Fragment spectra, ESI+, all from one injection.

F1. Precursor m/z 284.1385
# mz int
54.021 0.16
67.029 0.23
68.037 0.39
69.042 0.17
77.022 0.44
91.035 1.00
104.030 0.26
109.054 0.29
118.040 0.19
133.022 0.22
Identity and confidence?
Ion formula C16H18N3O2+; adduct and structure open. A better scan would help confirm this. Much of the strong signal is not assigned to this ion. Observed at 0.9 min.

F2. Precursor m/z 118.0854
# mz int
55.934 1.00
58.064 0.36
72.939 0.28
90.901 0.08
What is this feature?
Mass differences fit C2H4O2 to 58.064. Best ion formula, uncertain: C5H12NO2+. Much of the strong signal is not assigned to this ion. Observed at 0.2 min.

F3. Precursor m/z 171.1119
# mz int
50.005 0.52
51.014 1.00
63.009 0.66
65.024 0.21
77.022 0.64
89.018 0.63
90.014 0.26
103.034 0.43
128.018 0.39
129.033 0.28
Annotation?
Best ion formula, uncertain: C8H15N2O2+. A better scan would help confirm this. Much of the strong signal is not assigned to this ion. Observed at 0.9 min.

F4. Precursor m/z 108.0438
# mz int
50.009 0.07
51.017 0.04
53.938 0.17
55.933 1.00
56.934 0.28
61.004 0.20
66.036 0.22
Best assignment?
Best ion formula, uncertain: C6H6NO+. A better scan would help confirm this. Much of the strong signal is not assigned to this ion. Observed at 0.8 min.

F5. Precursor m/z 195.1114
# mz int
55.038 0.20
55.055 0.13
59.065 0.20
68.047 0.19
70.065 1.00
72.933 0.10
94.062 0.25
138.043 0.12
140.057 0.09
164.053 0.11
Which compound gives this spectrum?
[M+H]+ of C10H14N2O2; a weak lead is O=C1C2CCCN2C(=O)C2CCCN12 or something close to it. A better scan would help confirm this. Observed at 0.9 min.
Chance of each structure for C10H14N2O2 [M+H]+: O=C1C2CCCN2C(=O)C2CCCN12: 0.69; C=CCC1NC(=O)C2CCCN2C1=O: 0.04; something else: 0.27

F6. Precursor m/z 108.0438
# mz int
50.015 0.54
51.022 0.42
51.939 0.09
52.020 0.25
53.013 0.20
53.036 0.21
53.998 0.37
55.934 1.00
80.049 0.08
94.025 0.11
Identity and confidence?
Ion C6H6NO+, likely [M+H]+ of C6H5NO; structure open. Much of the strong signal is not assigned to this ion. Observed at 0.5 min.

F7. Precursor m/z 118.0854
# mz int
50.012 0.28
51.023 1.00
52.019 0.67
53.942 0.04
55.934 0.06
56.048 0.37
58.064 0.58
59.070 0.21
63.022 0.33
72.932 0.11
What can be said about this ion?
Mass differences fit C2H4O2 to 58.064. Best ion formula, uncertain: C5H12NO2+. Observed at 0.7 min.

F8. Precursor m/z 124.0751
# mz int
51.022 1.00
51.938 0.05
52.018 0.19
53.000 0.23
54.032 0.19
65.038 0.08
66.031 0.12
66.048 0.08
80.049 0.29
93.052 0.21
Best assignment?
[M+H]+ of C7H9NO; best candidate, uncertain: 2-(Pyridin-2-yl)ethanol, OCCc1ccccn1. Observed at 0.7 min.
Chance of each structure for C7H9NO [M+H]+: 2-(Pyridin-2-yl)ethanol, OCCc1ccccn1: 0.53; something else: 0.47

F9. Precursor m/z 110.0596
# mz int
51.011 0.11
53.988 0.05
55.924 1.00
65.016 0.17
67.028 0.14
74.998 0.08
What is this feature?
Ion C6H8NO+, likely [M+H]+ of C6H7NO; structure open. Much of the strong signal is not assigned to this ion. Observed at 0.9 min.

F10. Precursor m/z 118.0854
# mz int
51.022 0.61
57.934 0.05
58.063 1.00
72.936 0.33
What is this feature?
Ion formula C5H12NO2+; adduct and structure open. Much of the strong signal is not assigned to this ion. Observed at 0.1 min.

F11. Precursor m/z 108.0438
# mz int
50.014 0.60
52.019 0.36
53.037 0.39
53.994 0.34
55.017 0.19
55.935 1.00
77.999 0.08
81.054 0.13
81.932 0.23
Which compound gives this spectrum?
Ion C6H6NO+, likely [M+H]+ of C6H5NO; structure open. Much of the strong signal is not assigned to this ion. Observed at 0.5 min.

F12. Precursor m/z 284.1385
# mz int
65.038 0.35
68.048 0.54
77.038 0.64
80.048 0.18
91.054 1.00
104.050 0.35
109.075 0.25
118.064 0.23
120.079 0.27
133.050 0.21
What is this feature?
Ion C16H18N3O2+, likely [M+H]+ of C16H17N3O2; structure open. Observed at 0.8 min.

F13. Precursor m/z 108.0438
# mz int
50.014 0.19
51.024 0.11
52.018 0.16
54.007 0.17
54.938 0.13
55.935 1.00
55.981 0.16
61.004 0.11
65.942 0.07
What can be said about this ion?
Best ion formula, uncertain: C6H6NO+. A better scan would help confirm this. Much of the strong signal is not assigned to this ion. Observed at 0.8 min.

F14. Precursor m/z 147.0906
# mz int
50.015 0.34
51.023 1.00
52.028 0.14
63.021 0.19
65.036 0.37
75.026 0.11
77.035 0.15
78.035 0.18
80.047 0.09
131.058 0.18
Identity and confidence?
[M+H]+ of C9H10N2; best candidate, uncertain: Dimethylbenzimidazole, Cc1cc2nc[nH]c2cc1C. Observed at 0.8 min.
Chance of each structure for C9H10N2 [M+H]+: Dimethylbenzimidazole, Cc1cc2nc[nH]c2cc1C: 0.51; 1,3-Dimethylpyrrolo[1,2-a]pyrazine, Cc1cn2cccc2c(C)n1: 0.06; 3,4-Dimethylpyrrolo[1,2-a]pyrazine, Cc1ncc2cccn2c1C: 0.05; something else: 0.38

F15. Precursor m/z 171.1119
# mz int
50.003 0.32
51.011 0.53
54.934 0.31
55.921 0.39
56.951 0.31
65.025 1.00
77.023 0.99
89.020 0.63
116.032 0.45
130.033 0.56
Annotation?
Best ion formula, uncertain: C8H15N2O2+. Much of the strong signal is not assigned to this ion. Observed at 0.9 min.

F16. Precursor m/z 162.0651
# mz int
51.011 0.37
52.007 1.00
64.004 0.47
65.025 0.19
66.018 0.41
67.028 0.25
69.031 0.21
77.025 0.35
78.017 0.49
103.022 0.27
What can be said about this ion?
Ion C8H8N3O+, likely [M+H]+ of C8H7N3O; structure open. A better scan would help confirm this. Observed at 0.9 min.

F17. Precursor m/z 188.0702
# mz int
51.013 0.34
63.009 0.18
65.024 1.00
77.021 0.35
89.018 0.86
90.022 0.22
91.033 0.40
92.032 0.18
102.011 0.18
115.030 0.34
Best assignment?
Ion formula C11H10NO2+; adduct and structure open. A better scan would help confirm this. Much of the strong signal is not assigned to this ion. Observed at 0.9 min.

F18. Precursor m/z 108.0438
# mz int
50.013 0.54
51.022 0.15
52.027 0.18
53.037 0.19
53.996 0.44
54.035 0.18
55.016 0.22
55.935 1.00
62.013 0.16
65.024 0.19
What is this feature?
Ion C6H6NO+, likely [M+H]+ of C6H5NO; structure open. Observed at 0.5 min.

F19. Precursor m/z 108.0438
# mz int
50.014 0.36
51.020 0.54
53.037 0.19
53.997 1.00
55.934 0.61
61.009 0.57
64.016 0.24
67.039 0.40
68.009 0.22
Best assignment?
Ion formula C6H6NO+; adduct and structure open. A better scan would help confirm this. Much of the strong signal is not assigned to this ion. Observed at 0.4 min.

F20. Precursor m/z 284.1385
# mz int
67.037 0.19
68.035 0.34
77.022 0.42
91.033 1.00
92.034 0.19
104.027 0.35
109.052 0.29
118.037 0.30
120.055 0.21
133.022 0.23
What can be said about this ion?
Ion formula C16H18N3O2+; adduct and structure open. A better scan would help confirm this. Much of the strong signal is not assigned to this ion. Observed at 0.9 min.

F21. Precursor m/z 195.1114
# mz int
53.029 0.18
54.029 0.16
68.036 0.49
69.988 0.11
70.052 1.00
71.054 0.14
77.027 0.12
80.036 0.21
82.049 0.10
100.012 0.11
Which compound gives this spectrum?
Ion C10H15N2O2+, likely [M+H]+ of C10H14N2O2; structure open. A better scan would help confirm this. Observed at 0.9 min.

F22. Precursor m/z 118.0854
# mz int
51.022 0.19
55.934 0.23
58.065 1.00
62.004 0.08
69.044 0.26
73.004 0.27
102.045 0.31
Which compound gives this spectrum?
Mass differences fit C2H4O2 to 58.065. Best ion formula, uncertain: C5H12NO2+. Observed at 0.7 min.

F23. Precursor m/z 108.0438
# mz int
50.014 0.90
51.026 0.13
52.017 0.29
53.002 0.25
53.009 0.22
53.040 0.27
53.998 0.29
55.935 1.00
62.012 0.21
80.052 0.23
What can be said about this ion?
Ion C6H6NO+, likely [M+H]+ of C6H5NO; structure open. Observed at 0.5 min.

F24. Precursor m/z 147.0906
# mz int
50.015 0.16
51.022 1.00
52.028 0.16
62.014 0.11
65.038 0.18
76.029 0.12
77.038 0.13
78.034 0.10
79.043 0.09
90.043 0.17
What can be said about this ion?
[M+H]+ of C9H10N2; best candidate, uncertain: Dimethylbenzimidazole, Cc1cc2nc[nH]c2cc1C. Observed at 0.8 min.
Chance of each structure for C9H10N2 [M+H]+: Dimethylbenzimidazole, Cc1cc2nc[nH]c2cc1C: 0.51; 1,3-Dimethylpyrrolo[1,2-a]pyrazine, Cc1cn2cccc2c(C)n1: 0.06; 3,4-Dimethylpyrrolo[1,2-a]pyrazine, Cc1ncc2cccn2c1C: 0.05; something else: 0.38

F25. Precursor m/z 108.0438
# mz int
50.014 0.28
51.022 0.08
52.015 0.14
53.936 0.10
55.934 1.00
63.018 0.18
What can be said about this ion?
Best ion formula, uncertain: C6H6NO+. A better scan would help confirm this. Much of the strong signal is not assigned to this ion. Observed at 0.8 min.

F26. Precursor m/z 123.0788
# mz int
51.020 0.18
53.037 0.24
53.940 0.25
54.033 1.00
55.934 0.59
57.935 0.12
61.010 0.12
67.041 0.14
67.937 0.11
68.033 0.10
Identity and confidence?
Best ion formula, uncertain: C8H11O+. This ion alone may not settle the call. Much of the strong signal is not assigned to this ion. Observed at 0.8 min.

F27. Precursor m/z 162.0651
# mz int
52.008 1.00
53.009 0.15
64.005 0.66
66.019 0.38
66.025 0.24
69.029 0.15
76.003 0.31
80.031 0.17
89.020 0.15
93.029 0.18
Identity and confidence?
Best ion formula, uncertain: C8H8N3O+. A better scan would help confirm this. Much of the strong signal is not assigned to this ion. Observed at 0.9 min.

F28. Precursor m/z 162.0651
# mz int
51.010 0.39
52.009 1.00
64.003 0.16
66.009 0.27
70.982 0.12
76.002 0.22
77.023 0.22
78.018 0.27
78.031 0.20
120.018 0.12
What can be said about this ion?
Mass differences fit C3H6 to 120.018. Ion formula C8H8N3O+; adduct and structure open. A better scan would help confirm this. Much of the strong signal is not assigned to this ion. Observed at 0.9 min.

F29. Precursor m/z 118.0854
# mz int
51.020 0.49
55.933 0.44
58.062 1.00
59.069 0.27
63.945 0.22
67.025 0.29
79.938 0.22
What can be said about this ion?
Ion formula C5H12NO2+; adduct and structure open. A better scan would help confirm this. Much of the strong signal is not assigned to this ion. Observed at 0.1 min.

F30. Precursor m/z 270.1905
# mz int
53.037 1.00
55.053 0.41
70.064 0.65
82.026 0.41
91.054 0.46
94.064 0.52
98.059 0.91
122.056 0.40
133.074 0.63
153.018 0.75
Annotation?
Fragments with one fitting formula: 70.064 C4H8N+, 55.053 C4H7+. Observed at 0.8 min.

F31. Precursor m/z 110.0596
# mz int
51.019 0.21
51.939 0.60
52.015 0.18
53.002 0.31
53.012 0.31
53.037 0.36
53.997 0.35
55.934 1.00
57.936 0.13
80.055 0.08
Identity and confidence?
Mass differences fit C4H8 to 53.997. Ion formula C6H8NO+; adduct and structure open. A better scan would help confirm this. Much of the strong signal is not assigned to this ion. Observed at 0.6 min.

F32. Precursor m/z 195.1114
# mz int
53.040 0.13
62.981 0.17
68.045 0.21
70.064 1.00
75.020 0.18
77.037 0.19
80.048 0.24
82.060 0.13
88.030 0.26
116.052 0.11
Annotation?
[M+H]+ of C10H14N2O2; a weak lead is O=C1C2CCCN2C(=O)C2CCCN12 or something close to it. A better scan would help confirm this. Observed at 0.9 min.
Chance of each structure for C10H14N2O2 [M+H]+: O=C1C2CCCN2C(=O)C2CCCN12: 0.57; C=CCC1NC(=O)C2CCCN2C1=O: 0.04; something else: 0.39

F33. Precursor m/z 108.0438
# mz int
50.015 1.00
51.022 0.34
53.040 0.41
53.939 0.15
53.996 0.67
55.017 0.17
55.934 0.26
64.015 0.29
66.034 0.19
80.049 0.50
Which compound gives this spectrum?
Mass differences fit CO to 80.049, C2H2O to 66.034. Ion C6H6NO+, likely [M+H]+ of C6H5NO; structure open. Observed at 0.4 min.

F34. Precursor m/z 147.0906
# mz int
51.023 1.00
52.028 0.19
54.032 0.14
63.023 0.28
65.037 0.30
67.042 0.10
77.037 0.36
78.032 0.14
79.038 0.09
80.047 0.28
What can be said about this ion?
Ion C9H11N2+, likely [M+H]+ of C9H10N2; structure open. A better scan would help confirm this. Observed at 0.8 min.
Chance of each structure for C9H10N2 [M+H]+: Dimethylbenzimidazole, Cc1cc2nc[nH]c2cc1C: 0.10; something else: 0.90

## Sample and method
Species: Antarctic bacteria
Instrument: Agilent QTOF
This injection: medium: M2; treatment: sodium nitroprusside (SNP)
Data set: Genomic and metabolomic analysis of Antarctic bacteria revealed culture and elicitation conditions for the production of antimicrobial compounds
